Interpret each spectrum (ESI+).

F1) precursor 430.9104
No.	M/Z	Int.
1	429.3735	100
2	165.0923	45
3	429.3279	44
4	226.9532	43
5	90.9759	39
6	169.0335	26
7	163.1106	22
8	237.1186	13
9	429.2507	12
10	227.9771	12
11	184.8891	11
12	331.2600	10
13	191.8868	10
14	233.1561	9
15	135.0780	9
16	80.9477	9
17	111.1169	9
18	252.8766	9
Reads as inorganic or metal-containing ion. This scan alone may not settle the call. (p = 0.64). tR 9.2 min.

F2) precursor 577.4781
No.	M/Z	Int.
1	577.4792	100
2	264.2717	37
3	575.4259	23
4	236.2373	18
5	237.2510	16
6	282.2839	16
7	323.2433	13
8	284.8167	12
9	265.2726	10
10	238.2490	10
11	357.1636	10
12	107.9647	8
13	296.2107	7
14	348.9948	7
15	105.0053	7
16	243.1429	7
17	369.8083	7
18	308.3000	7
Tentative composition C36H65O5+. This scan alone may not settle the call. tR 9.0 min.

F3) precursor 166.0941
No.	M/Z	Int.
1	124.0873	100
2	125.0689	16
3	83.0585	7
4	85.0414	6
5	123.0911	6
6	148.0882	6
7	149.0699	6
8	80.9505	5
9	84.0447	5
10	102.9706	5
Ranked ion formulas (unconfirmed): C6H13N3NaO+, score 0.23. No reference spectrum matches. tR 8.9 min.

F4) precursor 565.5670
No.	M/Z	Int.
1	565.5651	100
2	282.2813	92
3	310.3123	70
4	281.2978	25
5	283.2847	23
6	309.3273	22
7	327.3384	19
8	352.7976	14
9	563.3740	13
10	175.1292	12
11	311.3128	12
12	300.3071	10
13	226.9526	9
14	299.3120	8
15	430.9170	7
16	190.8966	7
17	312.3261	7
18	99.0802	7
Tentative composition C36H73N2O2+. (p = 0.58). tR 8.8 min.
Ranked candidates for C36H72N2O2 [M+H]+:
- N-[2-(hexadecanoylamino)ethyl]octadecanamide, CCCCCCCCCCCCCCCCCC(=O)NCCNC(=O)CCCCCCCCCCCCCCC, p=22%
- N-[4-(hexadecanoylamino)butyl]hexadecanamide, CCCCCCCCCCCCCCCC(=O)NCCCCNC(=O)CCCCCCCCCCCCCCC, p=17%
- not listed, p=61%

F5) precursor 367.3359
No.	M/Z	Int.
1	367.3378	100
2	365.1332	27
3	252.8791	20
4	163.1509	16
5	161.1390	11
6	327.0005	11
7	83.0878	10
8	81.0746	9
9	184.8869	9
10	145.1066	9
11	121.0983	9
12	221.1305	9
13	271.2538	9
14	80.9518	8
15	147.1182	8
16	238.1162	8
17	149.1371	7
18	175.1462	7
Tentative composition C27H43+. This scan alone may not settle the call. tR 8.9 min.

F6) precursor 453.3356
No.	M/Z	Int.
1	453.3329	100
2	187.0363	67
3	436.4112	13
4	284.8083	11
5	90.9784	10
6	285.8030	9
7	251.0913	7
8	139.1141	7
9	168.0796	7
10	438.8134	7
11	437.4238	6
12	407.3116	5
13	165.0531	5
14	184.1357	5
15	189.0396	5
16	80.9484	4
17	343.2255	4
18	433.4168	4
Tentative composition C30H45O3+. Much of the strong signal is not assigned to this ion. tR 9.1 min.

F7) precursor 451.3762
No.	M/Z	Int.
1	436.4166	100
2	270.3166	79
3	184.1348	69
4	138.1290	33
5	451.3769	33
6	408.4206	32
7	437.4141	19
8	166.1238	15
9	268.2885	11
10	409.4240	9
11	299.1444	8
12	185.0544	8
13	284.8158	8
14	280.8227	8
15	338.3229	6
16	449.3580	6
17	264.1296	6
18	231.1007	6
The ion is C26H52NaO4+. This ion alone may not settle the call. Much of the strong signal is not assigned to this ion. tR 8.2 min.

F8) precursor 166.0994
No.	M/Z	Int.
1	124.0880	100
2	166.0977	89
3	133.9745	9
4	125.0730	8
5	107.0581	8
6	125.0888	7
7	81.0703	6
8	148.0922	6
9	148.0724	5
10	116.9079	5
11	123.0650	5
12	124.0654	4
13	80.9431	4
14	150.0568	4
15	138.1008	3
Losses from the precursor: C2H2O to 124.0880. By mass alone: 81.0703 C6H9+. Ranked ion formulas (unconfirmed): C6H17NO2P+, score 0.10. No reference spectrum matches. tR 8.5 min.

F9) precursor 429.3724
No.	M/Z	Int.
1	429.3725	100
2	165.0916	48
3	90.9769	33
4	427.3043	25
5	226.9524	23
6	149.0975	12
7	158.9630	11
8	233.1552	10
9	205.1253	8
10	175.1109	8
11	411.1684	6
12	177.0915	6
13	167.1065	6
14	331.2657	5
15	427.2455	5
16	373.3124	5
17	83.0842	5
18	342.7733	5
Peaks explained: 233.1552 C15H21O2+, 177.0915 C11H13O2+, 175.1109 C12H15O+, 165.0916 C10H13O2+. Tentative composition C29H49O2+. tR 9.1 min.

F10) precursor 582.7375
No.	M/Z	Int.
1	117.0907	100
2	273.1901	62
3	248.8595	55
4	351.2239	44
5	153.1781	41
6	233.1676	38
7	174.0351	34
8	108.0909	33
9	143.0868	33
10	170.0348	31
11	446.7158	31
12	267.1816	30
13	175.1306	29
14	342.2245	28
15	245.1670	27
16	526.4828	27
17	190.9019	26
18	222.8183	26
By mass alone: 143.0868 C11H11+. No formula scored well. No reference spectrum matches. tR 8.8 min.

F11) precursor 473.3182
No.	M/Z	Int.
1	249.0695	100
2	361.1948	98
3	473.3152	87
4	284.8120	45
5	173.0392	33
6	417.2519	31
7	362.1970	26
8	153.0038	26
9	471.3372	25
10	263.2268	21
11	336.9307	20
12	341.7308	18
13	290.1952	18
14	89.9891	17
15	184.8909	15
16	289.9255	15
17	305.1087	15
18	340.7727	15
The ion is C29H46O3P+. This scan alone may not settle the call. tR 8.2 min.

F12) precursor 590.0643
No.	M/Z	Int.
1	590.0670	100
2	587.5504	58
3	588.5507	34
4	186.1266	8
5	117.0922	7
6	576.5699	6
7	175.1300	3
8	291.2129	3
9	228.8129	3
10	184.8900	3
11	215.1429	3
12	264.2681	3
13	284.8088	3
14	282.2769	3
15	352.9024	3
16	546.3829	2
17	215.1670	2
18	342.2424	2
Reads as inorganic or metal-containing ion. This scan alone may not settle the call. (p = 0.78). tR 8.8 min.

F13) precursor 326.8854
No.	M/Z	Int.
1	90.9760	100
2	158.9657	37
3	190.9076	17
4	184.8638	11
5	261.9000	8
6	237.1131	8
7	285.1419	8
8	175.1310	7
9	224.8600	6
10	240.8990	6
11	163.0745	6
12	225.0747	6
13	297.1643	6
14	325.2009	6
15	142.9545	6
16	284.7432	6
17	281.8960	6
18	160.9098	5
Reads as inorganic or metal-containing ion. This scan alone may not settle the call. (p = 0.56). tR 9.0 min.

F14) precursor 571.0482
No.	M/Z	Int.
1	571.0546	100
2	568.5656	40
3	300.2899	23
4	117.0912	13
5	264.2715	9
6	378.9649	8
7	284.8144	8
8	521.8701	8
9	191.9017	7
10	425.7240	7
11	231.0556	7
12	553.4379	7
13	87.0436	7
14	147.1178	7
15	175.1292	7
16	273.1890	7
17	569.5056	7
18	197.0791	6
By mass alone: 147.1178 C11H15+, 87.0436 C4H7O2+. No formula scored well. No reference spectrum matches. tR 8.6 min.

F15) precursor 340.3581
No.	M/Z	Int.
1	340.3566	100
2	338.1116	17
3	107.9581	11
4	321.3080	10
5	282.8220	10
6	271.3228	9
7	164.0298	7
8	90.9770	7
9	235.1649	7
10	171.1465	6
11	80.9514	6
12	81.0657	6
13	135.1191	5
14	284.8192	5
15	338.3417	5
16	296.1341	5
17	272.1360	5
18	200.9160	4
Tentative composition C22H46NO+. This scan alone may not settle the call. tR 8.4 min.

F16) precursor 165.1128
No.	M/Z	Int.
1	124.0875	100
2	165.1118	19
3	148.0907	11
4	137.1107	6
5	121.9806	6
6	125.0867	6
Tentative composition C8H13N4+. (p = 0.88). tR 8.5 min.

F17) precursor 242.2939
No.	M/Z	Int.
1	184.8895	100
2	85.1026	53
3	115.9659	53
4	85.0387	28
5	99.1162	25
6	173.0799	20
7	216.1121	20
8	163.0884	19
No formula scored well. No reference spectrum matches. tR 9.2 min.

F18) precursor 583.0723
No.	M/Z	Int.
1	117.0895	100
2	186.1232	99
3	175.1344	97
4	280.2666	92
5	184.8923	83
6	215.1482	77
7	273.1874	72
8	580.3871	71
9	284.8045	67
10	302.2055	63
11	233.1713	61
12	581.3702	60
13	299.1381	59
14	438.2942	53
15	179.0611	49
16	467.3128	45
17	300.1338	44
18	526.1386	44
Reads as inorganic or metal-containing ion. This scan alone may not settle the call. (p = 0.66). tR 8.8 min.

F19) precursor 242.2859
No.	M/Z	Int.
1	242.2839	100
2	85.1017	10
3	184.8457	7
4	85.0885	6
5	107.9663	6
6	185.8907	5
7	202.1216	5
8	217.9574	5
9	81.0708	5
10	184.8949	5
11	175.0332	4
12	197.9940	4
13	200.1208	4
Tentative composition C16H36N+. This scan alone may not settle the call. tR 8.9 min.

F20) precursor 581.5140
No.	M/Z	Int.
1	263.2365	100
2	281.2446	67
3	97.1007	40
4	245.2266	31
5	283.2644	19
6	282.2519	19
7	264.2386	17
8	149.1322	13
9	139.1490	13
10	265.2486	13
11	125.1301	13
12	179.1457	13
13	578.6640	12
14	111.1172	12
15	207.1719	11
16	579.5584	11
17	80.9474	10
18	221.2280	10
The ion is C36H69O5+. This scan alone may not settle the call. (p = 0.93). tR 9.1 min.

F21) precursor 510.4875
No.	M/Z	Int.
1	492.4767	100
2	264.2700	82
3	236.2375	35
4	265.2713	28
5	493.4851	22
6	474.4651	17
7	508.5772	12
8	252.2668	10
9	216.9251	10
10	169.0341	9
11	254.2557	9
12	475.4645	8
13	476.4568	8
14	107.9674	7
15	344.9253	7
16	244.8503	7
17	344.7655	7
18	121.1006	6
Losses from the precursor: H2O to 492.4767, 2 H2O to 474.4651. Tentatively the lipid Cer 32:1;O2 (C32H63NO3, [M+H]+). (p = 0.53). tR 9.2 min.

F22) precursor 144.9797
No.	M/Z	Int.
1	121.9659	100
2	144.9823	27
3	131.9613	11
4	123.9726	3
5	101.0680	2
Reads as inorganic or metal-containing ion. This scan alone may not settle the call. (p = 0.60). tR 8.9 min.

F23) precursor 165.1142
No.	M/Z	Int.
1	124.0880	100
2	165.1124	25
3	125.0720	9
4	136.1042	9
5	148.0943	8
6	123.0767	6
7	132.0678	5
Tentative composition C8H13N4+. This scan alone may not settle the call. (p = 0.62). tR 9.0 min.

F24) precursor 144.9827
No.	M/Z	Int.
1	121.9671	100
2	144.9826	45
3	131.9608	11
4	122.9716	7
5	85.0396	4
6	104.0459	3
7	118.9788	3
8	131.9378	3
Reads as inorganic or metal-containing ion. (p = 0.80). tR 8.8 min.

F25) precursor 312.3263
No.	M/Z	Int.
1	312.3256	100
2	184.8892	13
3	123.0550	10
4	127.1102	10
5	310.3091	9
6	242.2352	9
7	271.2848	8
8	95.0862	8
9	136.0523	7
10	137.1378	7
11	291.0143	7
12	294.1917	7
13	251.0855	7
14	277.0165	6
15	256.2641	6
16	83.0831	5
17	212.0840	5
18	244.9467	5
Losses from the precursor: C4H8 to 256.2641. Tentative composition C20H42NO+. This scan alone may not settle the call. tR 8.9 min.

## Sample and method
Species: Homo sapiens
Acquired on: impact
Extract: ethanol-water (9:1)
Material: feces
Time: day 0
Method: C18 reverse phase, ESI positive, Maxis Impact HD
Clinical group: healthy
Title: Malawi Legume Study
Keywords: Stool, metabolomics
Repository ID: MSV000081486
